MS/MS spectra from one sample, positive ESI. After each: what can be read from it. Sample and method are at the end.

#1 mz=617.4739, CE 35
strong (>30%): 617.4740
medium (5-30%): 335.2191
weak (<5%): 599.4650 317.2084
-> Likely formula C36H66O6 ([M+Na]+, ion C36H66NaO6+). Another ion of the same compound would help confirm this. RT = 4.0 min.
Peaks:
  m/z 617.4740 C36H66NaO6+ (precursor)
  m/z 599.4650 C36H64NaO5+ (loss of H2O)
  m/z 335.2191 C18H32NaO4+
  m/z 317.2084 C18H30NaO3+

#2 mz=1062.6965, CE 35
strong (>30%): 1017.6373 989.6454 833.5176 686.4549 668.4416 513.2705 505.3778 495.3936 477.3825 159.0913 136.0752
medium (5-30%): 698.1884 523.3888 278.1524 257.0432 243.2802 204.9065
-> Precursor loses C2H7N to 1017.6373. Fragments with one fitting formula: 159.0913 C10H11N2+, 136.0752 C8H10NO+. RT = 4.1 min

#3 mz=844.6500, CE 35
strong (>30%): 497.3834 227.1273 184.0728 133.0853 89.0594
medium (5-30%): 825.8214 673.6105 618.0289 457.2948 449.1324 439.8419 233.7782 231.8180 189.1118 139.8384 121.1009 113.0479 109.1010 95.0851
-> Fragments with one fitting formula: 133.0853 C6H13O3+, 121.1009 C9H13+, 109.1010 C8H13+, 95.0851 C7H11+, 89.0594 C4H9O2+. The spectrum may be mixed. RT = 4.0 min

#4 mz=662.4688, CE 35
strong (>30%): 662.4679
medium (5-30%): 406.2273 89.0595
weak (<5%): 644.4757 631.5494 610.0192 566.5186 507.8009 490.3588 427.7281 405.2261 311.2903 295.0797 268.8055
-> Tentative composition C31H68NO13+. This scan alone may not settle the call. RT = 4.0 min

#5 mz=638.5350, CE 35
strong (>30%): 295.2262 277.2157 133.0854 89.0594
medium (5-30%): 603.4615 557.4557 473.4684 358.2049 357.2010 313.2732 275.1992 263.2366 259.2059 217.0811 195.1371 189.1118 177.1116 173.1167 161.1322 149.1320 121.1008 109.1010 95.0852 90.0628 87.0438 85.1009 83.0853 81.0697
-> Fragments with one fitting formula: 173.1167 C9H17O3+, 161.1322 C12H17+, 149.1320 C11H17+, 133.0854 C6H13O3+, 121.1008 C9H13+, 109.1010 C8H13+, 95.0852 C7H11+, 89.0594 C4H9O2+, 87.0438 C4H7O2+, 85.1009 C6H13+, 83.0853 C6H11+, 81.0697 C6H9+. RT = 4.0 min

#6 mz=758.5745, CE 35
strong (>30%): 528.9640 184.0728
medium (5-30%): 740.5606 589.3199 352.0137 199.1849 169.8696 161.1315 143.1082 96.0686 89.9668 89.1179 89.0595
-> Fragments with one fitting formula: 161.1315 C12H17+, 89.0595 C4H9O2+. RT = 4.1 min

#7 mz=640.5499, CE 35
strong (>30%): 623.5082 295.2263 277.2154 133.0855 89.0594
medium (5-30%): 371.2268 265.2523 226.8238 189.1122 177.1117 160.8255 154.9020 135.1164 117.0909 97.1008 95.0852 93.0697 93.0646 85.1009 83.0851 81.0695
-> Fragments with one fitting formula: 135.1164 C10H15+, 133.0855 C6H13O3+, 117.0909 C6H13O2+, 97.1008 C7H13+, 95.0852 C7H11+, 93.0697 C7H9+, 89.0594 C4H9O2+, 85.1009 C6H13+, 83.0851 C6H11+, 81.0695 C6H9+. RT = 4.1 min

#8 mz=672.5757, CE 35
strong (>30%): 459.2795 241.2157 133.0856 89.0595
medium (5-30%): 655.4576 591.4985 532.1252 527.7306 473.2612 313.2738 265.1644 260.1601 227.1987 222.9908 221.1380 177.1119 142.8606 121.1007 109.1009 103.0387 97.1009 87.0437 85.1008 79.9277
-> Tentative composition C39H78NO7+. This spectrum alone may not be enough to confirm it. The spectrum may be mixed. RT = 4.1 min.
Peaks:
  m/z 591.4985 C37H67O5+ (loss of C2H11NO2)
  m/z 313.2738 C19H37O3+
  m/z 265.1644 C12H25O6+
  m/z 241.2157 C15H29O2+
  m/z 121.1007 C9H13+
  m/z 109.1009 C8H13+
  m/z 103.0387 C4H7O3+
  m/z 97.1009 C7H13+
  m/z 87.0437 C4H7O2+
  m/z 85.1008 C6H13+

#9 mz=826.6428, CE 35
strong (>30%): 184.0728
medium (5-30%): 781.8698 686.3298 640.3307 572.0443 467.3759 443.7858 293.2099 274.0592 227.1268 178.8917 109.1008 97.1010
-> Fragments with one fitting formula: 109.1008 C8H13+, 97.1010 C7H13+. The spectrum may be mixed. RT = 4.0 min

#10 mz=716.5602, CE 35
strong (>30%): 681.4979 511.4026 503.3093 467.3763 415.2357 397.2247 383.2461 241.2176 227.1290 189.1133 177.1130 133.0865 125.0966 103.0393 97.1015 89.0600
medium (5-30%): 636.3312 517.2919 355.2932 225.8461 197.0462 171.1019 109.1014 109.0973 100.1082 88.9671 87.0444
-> Fragments with one fitting formula: 109.1014 C8H13+, 97.1015 C7H13+, 89.0600 C4H9O2+, 87.0444 C4H7O2+. The spectrum may be mixed. RT = 4.1 min

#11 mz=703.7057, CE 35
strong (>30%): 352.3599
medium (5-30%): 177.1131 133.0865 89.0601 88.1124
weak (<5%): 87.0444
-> Tentative composition C46H91N2O2+. Another ion of the same compound would help confirm this. The spectrum may be mixed. RT = 4.0 min

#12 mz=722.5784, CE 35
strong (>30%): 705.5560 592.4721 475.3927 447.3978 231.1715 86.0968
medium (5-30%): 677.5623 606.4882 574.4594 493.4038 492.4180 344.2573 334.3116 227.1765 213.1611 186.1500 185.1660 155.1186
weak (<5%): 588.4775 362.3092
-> Likely formula C40H72N4O6 ([M+NH4]+, ion C40H76N5O6+). RT = 4.1 min.
Peaks:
  m/z 344.2573 C22H34NO2+
  m/z 231.1715 C14H21N3+•
  m/z 86.0968 C5H12N+

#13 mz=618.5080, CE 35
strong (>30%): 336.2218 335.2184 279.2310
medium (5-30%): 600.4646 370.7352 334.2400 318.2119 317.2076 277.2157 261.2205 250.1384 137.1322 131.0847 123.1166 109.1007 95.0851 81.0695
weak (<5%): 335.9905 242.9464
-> Fragments with one fitting formula: 137.1322 C10H17+, 131.0847 C10H11+, 123.1166 C9H15+, 109.1007 C8H13+, 95.0851 C7H11+, 81.0695 C6H9+. The spectrum may be mixed. RT = 4.1 min

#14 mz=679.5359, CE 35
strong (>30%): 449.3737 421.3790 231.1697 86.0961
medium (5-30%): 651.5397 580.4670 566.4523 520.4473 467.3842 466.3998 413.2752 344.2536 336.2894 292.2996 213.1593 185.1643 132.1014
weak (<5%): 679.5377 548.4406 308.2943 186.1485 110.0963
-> Tentative composition C38H71N4O6+. RT = 4.1 min.
Peaks:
  m/z 679.5377 C38H71N4O6+ (precursor)
  m/z 651.5397 C37H71N4O5+ (loss of CO)
  m/z 580.4670 C33H62N3O5+ (loss of C5H9NO)
  m/z 548.4406 C32H58N3O4+
  m/z 467.3842 C27H51N2O4+
  m/z 466.3998 C27H52N3O3+
  m/z 449.3737 C27H49N2O3+
  m/z 421.3790 C26H49N2O2+
  m/z 413.2752 C20H37N4O5+
  m/z 344.2536 C17H34N3O4+
  m/z 336.2894 C21H38NO2+
  m/z 308.2943 C20H38NO+
  m/z 292.2996 C20H38N+
  m/z 231.1697 C11H23N2O3+
  m/z 213.1593 C11H21N2O2+
  m/z 186.1485 C10H20NO2+
  m/z 185.1643 C10H21N2O+
  m/z 132.1014 C6H14NO2+
  m/z 110.0963 C7H12N+
  m/z 86.0961 C5H12N+

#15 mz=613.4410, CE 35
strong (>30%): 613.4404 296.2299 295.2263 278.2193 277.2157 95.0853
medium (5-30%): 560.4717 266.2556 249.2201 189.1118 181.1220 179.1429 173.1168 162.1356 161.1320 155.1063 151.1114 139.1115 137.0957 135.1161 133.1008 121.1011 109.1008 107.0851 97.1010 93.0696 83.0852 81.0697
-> Tentative composition C36H62NaO6+. This scan alone may not settle the call. The spectrum may be mixed. RT = 4.0 min.
Peaks:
  m/z 613.4404 C36H62NaO6+ (precursor)
  m/z 295.2263 C18H31O3+
  m/z 277.2157 C18H29O2+
  m/z 249.2201 C17H29O+
  m/z 189.1118 C9H17O4+
  m/z 181.1220 C11H17O2+
  m/z 179.1429 C12H19O+
  m/z 173.1168 C9H17O3+
  m/z 161.1320 C12H17+
  m/z 155.1063 C9H15O2+
  m/z 151.1114 C10H15O+
  m/z 139.1115 C9H15O+
  m/z 137.0957 C9H13O+
  m/z 135.1161 C10H15+
  m/z 133.1008 C10H13+
  m/z 121.1011 C9H13+
  m/z 109.1008 C8H13+
  m/z 107.0851 C8H11+
  m/z 97.1010 C7H13+
  m/z 95.0853 C7H11+
  m/z 93.0696 C7H9+
  m/z 83.0852 C6H11+
  m/z 81.0697 C6H9+

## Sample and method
Acquired on: Obitrap ID-X Tribrid
Run type: pooled QC
Method: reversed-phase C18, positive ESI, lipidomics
Sample metadata: material: Bone
Project: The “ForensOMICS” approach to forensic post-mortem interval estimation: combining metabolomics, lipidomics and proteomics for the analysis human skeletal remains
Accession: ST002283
